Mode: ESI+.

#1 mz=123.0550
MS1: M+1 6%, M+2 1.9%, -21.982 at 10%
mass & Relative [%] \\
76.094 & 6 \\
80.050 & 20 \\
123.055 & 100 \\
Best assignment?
C6H7N2O+; most likely C6H6N2O as [M+H]+. No structure assigned. A better scan would help confirm this. Confidence 0.79. Observed at 19.5 min. Energy setting: 50.
Chance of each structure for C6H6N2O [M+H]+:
0.39 Nicotinamide, NC(=O)c1cccnc1
0.10 Isonicotinamide, NC(=O)c1ccncc1
0.03 4H-pyrrolo[1,2-e][1,2,5]oxadiazine, C1=NOc2cccn2C1
0.48 something else
Fragment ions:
m/z 80.050 C5H6N+ loss of HNCO
m/z 123.055 C6H7N2O+ (precursor)

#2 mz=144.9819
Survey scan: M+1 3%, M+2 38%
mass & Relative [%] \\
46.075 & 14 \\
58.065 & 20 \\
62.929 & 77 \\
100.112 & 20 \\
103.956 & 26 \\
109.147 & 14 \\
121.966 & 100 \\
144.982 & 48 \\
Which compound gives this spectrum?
Likely inorganic or metal-containing ion. Confidence 0.80. Observed at 19.6 min. Energy setting: 50.

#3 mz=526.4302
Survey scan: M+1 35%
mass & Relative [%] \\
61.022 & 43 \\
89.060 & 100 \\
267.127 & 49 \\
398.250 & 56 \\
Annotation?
Tentative composition C27H60NO8+. A better scan would help confirm this. Observed at 19.6 min. Energy setting: 50.

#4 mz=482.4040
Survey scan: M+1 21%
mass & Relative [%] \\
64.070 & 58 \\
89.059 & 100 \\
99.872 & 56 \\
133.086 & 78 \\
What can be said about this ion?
C25H56NO7+; most likely C25H52O7 as [M+NH4]+. No structure assigned. Likely class: Organooxygen compounds. A better scan would help confirm this. Confidence 0.92. Observed at 19.5 min. Energy setting: 50.
Chance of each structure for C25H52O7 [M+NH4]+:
0.30 CCCCCCCCCCCCCOCCOCCOCCOCCOCCOCCO
0.04 CCCCCCCCCCCC(C)OCCOCCOCCOCCOCCOCCO (in silico)
0.03 CC(C)CCCCCCCCCCOCCOCCOCCOCCOCCOCCO
0.63 something else

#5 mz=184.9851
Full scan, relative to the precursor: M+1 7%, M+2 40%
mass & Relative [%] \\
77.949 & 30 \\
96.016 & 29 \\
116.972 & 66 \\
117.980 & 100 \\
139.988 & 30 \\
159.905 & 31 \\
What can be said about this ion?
Likely inorganic or metal-containing ion. Confidence 0.65. Observed at 19.5 min. Energy setting: 50.

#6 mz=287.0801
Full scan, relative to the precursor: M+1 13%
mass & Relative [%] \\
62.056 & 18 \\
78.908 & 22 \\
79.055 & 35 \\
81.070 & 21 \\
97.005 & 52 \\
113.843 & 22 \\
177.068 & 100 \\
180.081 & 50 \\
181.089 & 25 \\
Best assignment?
Tentative composition C9H21O6P2+. Confidence 0.70. Observed at 19.5 min. Energy setting: 50.
Chance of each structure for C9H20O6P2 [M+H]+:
0.26 CCC1(COP(C)(=O)OC)COP(C)(=O)OC1
0.74 something else
Fragment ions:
m/z 79.055 C6H7+
m/z 81.070 C6H9+
m/z 97.005 CH6O3P+
m/z 177.068 C7H14O3P+

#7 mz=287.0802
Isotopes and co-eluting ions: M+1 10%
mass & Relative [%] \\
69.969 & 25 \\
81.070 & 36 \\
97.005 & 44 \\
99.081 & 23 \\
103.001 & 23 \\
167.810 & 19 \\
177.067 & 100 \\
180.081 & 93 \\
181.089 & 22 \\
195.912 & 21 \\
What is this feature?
C9H21O6P2+; most likely C9H20O6P2 as [M+H]+. No structure assigned. A better scan would help confirm this. Confidence 0.77. Observed at 19.4 min. Energy setting: 50.
Chance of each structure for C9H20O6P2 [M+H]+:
0.34 CCC1(COP(C)(=O)OC)COP(C)(=O)OC1
0.66 something else
Fragment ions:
m/z 81.070 C6H9+
m/z 97.005 CH6O3P+
m/z 99.081 C6H11O+
m/z 177.067 C7H14O3P+

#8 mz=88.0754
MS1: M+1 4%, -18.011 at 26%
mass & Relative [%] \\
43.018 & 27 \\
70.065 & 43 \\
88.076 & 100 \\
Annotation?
C4H10NO+; most likely C4H9NO as [M+H]+. No structure assigned. Confidence 0.88. Observed at 19.6 min. Energy setting: 50.
Chance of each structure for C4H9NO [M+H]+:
0.24 Dimethylacetamide, CC(=O)N(C)C
0.07 3-aminobutan-2-one, CC(=O)C(C)N
0.04 pyrrolidin-3-ol, OC1CCNC1
0.03 2-(1-Aziridinyl)ethanol, OCCN1CC1
0.62 something else
Fragment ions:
m/z 43.018 C2H3O+ loss of C2H7N
m/z 70.065 C4H8N+ loss of H2O
m/z 88.076 C4H10NO+ (precursor)

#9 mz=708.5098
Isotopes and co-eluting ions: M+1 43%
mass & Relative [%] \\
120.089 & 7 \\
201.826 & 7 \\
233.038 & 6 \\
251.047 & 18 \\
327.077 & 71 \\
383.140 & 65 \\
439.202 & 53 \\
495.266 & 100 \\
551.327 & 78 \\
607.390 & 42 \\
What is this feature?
Ranked ion formulas (unconfirmed): C44H71NO4P+, score 0.26. Observed at 19.5 min. Energy setting: 50.

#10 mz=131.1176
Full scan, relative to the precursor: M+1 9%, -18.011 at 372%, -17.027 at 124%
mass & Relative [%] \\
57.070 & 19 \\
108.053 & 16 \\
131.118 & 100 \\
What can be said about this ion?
C6H15N2O+; most likely C6H14N2O as [M+H]+. No structure assigned. A better scan would help confirm this. Confidence 0.74. Observed at 19.6 min. Energy setting: 50.
Fragment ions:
m/z 57.070 C4H9+ loss of C2H6N2O
m/z 131.118 C6H15N2O+ (precursor)

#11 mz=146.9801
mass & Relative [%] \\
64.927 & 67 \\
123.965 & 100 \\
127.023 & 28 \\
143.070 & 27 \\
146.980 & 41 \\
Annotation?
Likely inorganic or metal-containing ion. Confidence 0.65. Observed at 19.6 min. Energy setting: 50.

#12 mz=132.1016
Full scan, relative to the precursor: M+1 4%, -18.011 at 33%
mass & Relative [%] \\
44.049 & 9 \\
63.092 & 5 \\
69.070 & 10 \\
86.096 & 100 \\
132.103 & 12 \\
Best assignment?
[M+H]+ of C6H13NO2; probably Leucine, CC(C)CC(N)C(=O)O or a near isomer. Likely class: Carboxylic acids and derivatives. Confidence 0.82. Observed at 19.5 min. Energy setting: 50.
Chance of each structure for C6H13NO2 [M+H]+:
0.82 Leucine, CC(C)CC(N)C(=O)O
0.18 something else
Fragment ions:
m/z 44.049 C2H6N+ loss of C4H8O2
m/z 69.070 C5H9+ loss of CH5NO2
m/z 86.096 C5H12N+ loss of CH2O2
m/z 132.103 C6H14NO2+ (precursor)

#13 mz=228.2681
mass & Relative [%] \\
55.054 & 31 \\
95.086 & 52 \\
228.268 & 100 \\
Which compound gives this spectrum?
Tentative composition C15H34N+. The spectrum may be mixed. Observed at 19.5 min. Energy setting: 50.

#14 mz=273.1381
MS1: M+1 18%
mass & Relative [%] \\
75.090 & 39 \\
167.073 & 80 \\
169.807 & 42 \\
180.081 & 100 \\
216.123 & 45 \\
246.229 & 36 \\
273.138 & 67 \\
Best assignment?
Composition C19H17N2+; not identified further. A better scan would help confirm this. Confidence 0.93. Observed at 19.6 min. Energy setting: 50.
Chance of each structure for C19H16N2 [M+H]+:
0.22 N,N'-diphenylbenzenecarboximidamide, c1ccc(N=C(Nc2ccccc2)c2ccccc2)cc1
0.05 N-(benzhydrylideneamino)aniline, c1ccc(NN=C(c2ccccc2)c2ccccc2)cc1
0.73 something else
Fragment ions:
m/z 167.073 C12H9N+•
m/z 180.081 C13H10N+ loss of C6H7N
m/z 273.138 C19H17N2+ (precursor)

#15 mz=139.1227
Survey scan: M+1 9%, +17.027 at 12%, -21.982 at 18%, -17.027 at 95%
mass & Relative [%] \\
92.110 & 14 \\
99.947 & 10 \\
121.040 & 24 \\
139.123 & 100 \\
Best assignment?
Tentative composition C8H15N2+. Observed at 19.4 min. Energy setting: 50.

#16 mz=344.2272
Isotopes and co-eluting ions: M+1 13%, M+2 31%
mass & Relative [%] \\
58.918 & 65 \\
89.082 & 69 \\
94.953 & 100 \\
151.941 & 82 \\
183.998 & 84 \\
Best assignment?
Tentative composition C14H34NO8+. A better scan would help confirm this. Some main peaks are unassigned, so the spectrum may be mixed. Observed at 19.5 min. Energy setting: 50.

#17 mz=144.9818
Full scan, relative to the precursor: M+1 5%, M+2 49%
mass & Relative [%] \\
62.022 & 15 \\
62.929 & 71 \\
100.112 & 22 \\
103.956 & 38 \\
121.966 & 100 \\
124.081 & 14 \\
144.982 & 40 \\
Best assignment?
Likely inorganic or metal-containing ion. Confidence 0.80. Observed at 19.5 min. Energy setting: 50.

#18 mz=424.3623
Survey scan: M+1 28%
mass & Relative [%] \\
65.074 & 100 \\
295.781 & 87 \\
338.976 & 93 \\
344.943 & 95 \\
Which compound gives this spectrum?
Tentative composition C22H50NO6+. A better scan would help confirm this. Some main peaks are unassigned, so the spectrum may be mixed. Observed at 19.5 min. Energy setting: 50.

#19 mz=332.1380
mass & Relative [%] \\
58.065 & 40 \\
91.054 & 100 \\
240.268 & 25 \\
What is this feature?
Small ions: 91.054 C7H7+, 58.065 C3H8N+. Ranked ion formulas (unconfirmed): C11H28NO6P2+, score 0.22. The spectrum may be mixed. Observed at 19.5 min. Energy setting: 50.

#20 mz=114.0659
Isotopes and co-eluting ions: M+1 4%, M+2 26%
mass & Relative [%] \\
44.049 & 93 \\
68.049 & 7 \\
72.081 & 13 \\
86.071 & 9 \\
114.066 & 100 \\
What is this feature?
[M+H]+ of C4H7N3O, probably Creatinine, CN1CC(=O)NC1=N. Likely class: Carboxylic acids and derivatives. Confidence 0.86. Observed at 19.5 min. Energy setting: 50.
Chance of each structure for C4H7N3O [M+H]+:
0.86 Creatinine, CN1CC(=O)NC1=N
0.14 something else
Fragment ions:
m/z 44.049 C2H6N+ loss of C2H2N2O
m/z 86.071 C3H8N3+ loss of CO
m/z 114.066 C4H8N3O+ (precursor)

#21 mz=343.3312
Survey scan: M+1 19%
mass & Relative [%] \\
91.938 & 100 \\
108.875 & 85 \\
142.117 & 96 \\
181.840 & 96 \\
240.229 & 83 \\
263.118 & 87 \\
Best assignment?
Tentative composition C20H43N2O2+. A better scan would help confirm this. Some main peaks are unassigned, so the spectrum may be mixed. Observed at 19.5 min. Energy setting: 50.

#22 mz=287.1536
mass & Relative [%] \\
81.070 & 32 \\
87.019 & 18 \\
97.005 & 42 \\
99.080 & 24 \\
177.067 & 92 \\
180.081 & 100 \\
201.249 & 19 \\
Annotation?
Small ions: 99.080 C6H11O+, 81.070 C6H9+. The spectrum may be mixed. Observed at 19.5 min. Energy setting: 50.

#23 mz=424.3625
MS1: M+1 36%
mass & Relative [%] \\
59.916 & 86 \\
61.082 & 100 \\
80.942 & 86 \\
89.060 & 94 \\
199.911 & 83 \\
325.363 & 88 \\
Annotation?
Tentative composition C22H50NO6+. A better scan would help confirm this. Some main peaks are unassigned, so the spectrum may be mixed. Observed at 19.6 min. Energy setting: 50.

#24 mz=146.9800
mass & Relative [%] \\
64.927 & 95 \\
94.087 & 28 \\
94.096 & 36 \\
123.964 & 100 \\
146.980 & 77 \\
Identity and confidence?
Likely inorganic or metal-containing ion. Confidence 0.65. Observed at 19.5 min. Energy setting: 50.

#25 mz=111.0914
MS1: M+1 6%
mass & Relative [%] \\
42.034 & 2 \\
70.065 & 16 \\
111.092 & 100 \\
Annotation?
Composition C6H11N2+; not identified further. A better scan would help confirm this. Confidence 0.97. Observed at 19.5 min. Energy setting: 50.
Fragment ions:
m/z 42.034 C2H4N+ loss of C4H7N
m/z 70.065 C4H8N+ loss of C2H3N
m/z 111.092 C6H11N2+ (precursor)

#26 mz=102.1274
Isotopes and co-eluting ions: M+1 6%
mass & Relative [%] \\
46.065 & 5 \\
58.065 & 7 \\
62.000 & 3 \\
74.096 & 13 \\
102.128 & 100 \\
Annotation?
[M+H]+ of C6H15N, probably Triethylamine, CCN(CC)CC. Likely class: Organonitrogen compounds. Confidence 0.71. Observed at 19.5 min. Energy setting: 50.
Chance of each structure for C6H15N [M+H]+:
0.71 Triethylamine, CCN(CC)CC
0.29 something else
Fragment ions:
m/z 46.065 C2H8N+ loss of C4H8
m/z 58.065 C3H8N+ loss of C3H8
m/z 74.096 C4H12N+ loss of C2H4
m/z 102.128 C6H16N+ (precursor)

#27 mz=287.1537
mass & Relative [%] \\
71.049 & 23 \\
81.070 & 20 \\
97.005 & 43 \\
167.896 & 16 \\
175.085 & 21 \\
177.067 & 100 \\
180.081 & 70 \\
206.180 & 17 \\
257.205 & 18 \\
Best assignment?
Small ions: 81.070 C6H9+, 71.049 C4H7O+. The spectrum may be mixed. Observed at 19.6 min. Energy setting: 50.

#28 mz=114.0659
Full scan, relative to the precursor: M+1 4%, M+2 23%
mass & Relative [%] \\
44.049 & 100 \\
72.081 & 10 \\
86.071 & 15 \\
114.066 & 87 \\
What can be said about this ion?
[M+H]+ of C4H7N3O, probably Creatinine, CN1CC(=O)NC1=N. Likely class: Carboxylic acids and derivatives. Confidence 0.87. Observed at 19.6 min. Energy setting: 50.
Chance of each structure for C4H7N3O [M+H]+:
0.87 Creatinine, CN1CC(=O)NC1=N
0.13 something else
Fragment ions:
m/z 44.049 C2H6N+ loss of C2H2N2O
m/z 86.071 C3H8N3+ loss of CO
m/z 114.066 C4H8N3O+ (precursor)

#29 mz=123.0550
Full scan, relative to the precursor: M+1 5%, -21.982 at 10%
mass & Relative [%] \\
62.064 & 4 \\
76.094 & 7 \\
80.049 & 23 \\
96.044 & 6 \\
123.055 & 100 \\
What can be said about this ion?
Tentatively Isonicotinamide, NC(=O)c1ccncc1 or a related isomer (C6H6N2O, [M+H]+). Confidence 0.53. Observed at 19.6 min. Energy setting: 50.
Chance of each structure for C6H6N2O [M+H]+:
0.30 Nicotinamide, NC(=O)c1cccnc1
0.30 Isonicotinamide, NC(=O)c1ccncc1
0.40 something else
Fragment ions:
m/z 80.049 C5H6N+ loss of HNCO
m/z 96.044 C5H6NO+ loss of HCN
m/z 123.055 C6H7N2O+ (precursor)

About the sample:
Sample origin: Homo sapiens (uninfected)
MS platform: Thermo Orbitrap Exploris 240
Time: 8 h
Health: uninfected
Material: red blood cells
Dose: 41 µM
Run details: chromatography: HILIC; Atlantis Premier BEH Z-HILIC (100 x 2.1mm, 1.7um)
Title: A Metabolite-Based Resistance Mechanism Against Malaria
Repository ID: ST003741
